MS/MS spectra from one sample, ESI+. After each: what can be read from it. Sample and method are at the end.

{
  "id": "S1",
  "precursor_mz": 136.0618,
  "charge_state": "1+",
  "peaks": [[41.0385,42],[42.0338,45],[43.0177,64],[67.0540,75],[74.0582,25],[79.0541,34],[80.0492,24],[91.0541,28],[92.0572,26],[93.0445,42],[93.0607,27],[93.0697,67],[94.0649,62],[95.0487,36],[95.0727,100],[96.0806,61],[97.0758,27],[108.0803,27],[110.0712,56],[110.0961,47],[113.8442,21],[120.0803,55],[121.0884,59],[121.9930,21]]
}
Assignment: Ion formula probably C5H6N5+. A better scan would help confirm this. Some main peaks are unassigned, so the spectrum may be mixed. Elutes at 194 s. CE 35.

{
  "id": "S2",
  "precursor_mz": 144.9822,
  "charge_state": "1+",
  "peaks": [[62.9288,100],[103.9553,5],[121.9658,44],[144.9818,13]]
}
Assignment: Reads as inorganic or metal-containing ion. Confidence 0.80. Elutes at 194 s. CE 35.

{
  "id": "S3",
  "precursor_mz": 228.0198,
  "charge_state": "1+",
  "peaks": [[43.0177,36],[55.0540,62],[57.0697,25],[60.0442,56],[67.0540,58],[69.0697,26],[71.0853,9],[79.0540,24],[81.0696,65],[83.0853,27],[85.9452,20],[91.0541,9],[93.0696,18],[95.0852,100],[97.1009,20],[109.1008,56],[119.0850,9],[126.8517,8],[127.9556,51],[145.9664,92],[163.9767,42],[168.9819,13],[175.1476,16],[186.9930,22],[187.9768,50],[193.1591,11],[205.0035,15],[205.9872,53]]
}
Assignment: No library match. Formula: undetermined. The spectrum may be mixed. Elutes at 194 s. CE 35.

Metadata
Organism or sample type: Homo sapiens
MS platform: Thermo Orbitrap Fusion Lumos Tribrid
Sample metadata: health: leukemia, short-term responder to CD19 CAR T therapy; method: HILIC positive mode; material: CAR-T cells; treatment: rapamycin (mTOR inhibitor); outcome: Short term responders
Project: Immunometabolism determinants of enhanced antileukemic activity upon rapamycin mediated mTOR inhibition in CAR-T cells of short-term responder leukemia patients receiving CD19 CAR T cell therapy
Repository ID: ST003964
